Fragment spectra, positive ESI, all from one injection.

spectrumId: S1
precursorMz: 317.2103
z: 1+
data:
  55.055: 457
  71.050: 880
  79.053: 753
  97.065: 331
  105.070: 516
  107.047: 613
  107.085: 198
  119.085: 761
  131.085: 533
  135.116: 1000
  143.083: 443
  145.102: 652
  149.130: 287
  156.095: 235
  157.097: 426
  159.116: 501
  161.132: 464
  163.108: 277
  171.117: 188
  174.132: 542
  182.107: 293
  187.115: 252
Likely formula C20H28O3 ([M+H]+, ion C20H29O3+). Observed at 4.9 min.
Annotated peaks: m/z 55.055 C4H7+ | m/z 79.053 C6H7+ | m/z 97.065 C6H9O+ | m/z 105.070 C8H9+ | m/z 107.085 C8H11+ | m/z 119.085 C9H11+ loss of C11H18O3 | m/z 131.085 C10H11+ loss of C10H18O3 | m/z 135.116 C10H15+ loss of C10H14O3 | m/z 145.102 C11H13+ loss of C9H16O3 | m/z 159.116 C12H15+ loss of C8H14O3 | m/z 161.132 C12H17+ loss of C8H12O3 | m/z 171.117 C13H15+ loss of C7H14O3

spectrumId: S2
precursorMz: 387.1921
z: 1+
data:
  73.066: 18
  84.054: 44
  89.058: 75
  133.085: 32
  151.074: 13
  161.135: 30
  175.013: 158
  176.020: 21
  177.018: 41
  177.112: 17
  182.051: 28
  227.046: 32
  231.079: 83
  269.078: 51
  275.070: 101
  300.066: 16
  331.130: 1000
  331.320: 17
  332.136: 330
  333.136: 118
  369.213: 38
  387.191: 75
Best ion formula, uncertain: C19H32O6P+. This scan alone may not settle the call. Observed at 4.9 min.
Annotated peaks: m/z 231.079 C10H16O4P+ loss of C9H16O2 | m/z 331.130 C15H24O6P+ loss of C4H8 | m/z 387.191 C19H32O6P+ precursor
Ranked candidates for C19H31O6P [M+H]+: CC(C)(C)c1ccc(OP2(=O)OCC(CO)(CO)CO2)c(C(C)(C)C)c1 (in silico) 0.11 | something else 0.89

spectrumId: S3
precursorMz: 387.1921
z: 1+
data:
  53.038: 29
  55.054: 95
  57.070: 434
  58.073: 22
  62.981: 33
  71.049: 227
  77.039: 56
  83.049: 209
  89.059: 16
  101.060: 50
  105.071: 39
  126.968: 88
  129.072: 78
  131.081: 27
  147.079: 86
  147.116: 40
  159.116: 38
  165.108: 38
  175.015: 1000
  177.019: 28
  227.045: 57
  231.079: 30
Likely formula C19H31O6P ([M+H]+, ion C19H32O6P+). Observed at 4.9 min.
Annotated peaks: m/z 55.054 C4H7+ | m/z 57.070 C4H9+ | m/z 71.049 C4H7O+ | m/z 77.039 C6H5+ | m/z 83.049 C5H7O+ | m/z 101.060 C5H9O2+ | m/z 147.079 C10H11O+ | m/z 175.015 C6H8O4P+ | m/z 227.045 C10H12O4P+ loss of C9H20O2
Ranked candidates for C19H31O6P [M+H]+: CC(C)(C)c1ccc(OP2(=O)OCC(CO)(CO)CO2)c(C(C)(C)C)c1 (in silico) 0.17 | something else 0.83

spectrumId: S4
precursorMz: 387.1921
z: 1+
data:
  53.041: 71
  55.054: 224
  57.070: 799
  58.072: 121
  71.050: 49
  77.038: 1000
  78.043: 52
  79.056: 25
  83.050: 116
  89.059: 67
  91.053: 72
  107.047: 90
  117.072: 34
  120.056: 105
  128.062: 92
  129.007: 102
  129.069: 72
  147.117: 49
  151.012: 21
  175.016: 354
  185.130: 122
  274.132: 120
Best ion formula, uncertain: C19H32O6P+. Observed at 4.9 min.
Annotated peaks: m/z 55.054 C4H7+ | m/z 57.070 C4H9+ | m/z 77.038 C6H5+ | m/z 83.050 C5H7O+ | m/z 89.059 C4H9O2+ | m/z 91.053 C7H7+ | m/z 129.069 C10H9+ | m/z 147.117 C11H15+ | m/z 175.016 C6H8O4P+

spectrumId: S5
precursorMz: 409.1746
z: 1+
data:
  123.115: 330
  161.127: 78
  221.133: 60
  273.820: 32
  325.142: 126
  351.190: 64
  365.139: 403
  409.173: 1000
Best ion formula, uncertain: C21H26N2NaO5+. This ion alone may not settle the call. Observed at 4.9 min.

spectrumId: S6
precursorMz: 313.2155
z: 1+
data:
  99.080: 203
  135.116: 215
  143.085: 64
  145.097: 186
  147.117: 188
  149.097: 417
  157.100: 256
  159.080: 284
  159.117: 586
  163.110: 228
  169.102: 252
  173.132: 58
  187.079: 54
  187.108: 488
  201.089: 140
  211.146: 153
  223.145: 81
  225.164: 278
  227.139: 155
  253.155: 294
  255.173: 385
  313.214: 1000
Likely formula C21H28O2 ([M+H]+, ion C21H29O2+). Observed at 4.9 min.
Annotated peaks: m/z 99.080 C6H11O+ | m/z 135.116 C10H15+ loss of C11H14O2 | m/z 143.085 C11H11+ loss of C10H18O2 | m/z 147.117 C11H15+ loss of C10H14O2 | m/z 149.097 C10H13O+ loss of C11H16O | m/z 157.100 C12H13+ loss of C9H16O2 | m/z 159.080 C11H11O+ loss of C10H18O | m/z 159.117 C12H15+ loss of C9H14O2 | m/z 173.132 C13H17+ loss of C8H12O2 | m/z 225.164 C17H21+ loss of C4H8O2 | m/z 255.173 C18H23O+ loss of C3H6O | m/z 313.214 C21H29O2+ precursor
Ranked candidates for C21H28O2 [M+H]+: CC1(C)CC2C(=C3CCC(=O)C=C31)C=CC1(C)C2CCC1(C)O 0.38 | CC1(C)CC2=C3C=CC4(C)C(CCC4(C)O)C3CCC2=CC1=O 0.26 | CC1=CC(=O)C=C2C(C)CC3C4CCC(=O)C4(C)CCC3C12C 0.07 | something else 0.29

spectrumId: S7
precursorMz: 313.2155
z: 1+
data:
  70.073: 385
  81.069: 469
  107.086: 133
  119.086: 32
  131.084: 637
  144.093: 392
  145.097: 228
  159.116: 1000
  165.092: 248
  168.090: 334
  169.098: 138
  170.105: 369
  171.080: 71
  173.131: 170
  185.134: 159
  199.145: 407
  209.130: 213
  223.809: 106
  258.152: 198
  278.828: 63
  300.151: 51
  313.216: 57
Ion formula C21H29O2+; adduct and structure open. Some main peaks are unassigned, so the spectrum may be mixed. Observed at 4.9 min.

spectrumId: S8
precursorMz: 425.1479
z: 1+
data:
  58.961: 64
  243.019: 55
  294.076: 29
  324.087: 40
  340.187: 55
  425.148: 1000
Best ion formula, uncertain: C19H31KO6P+. This ion alone may not settle the call. Observed at 5.0 min.

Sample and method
Organism: Tolypocladium inflatum
MS platform: 6545 Q-TOF LC/MS
Preparation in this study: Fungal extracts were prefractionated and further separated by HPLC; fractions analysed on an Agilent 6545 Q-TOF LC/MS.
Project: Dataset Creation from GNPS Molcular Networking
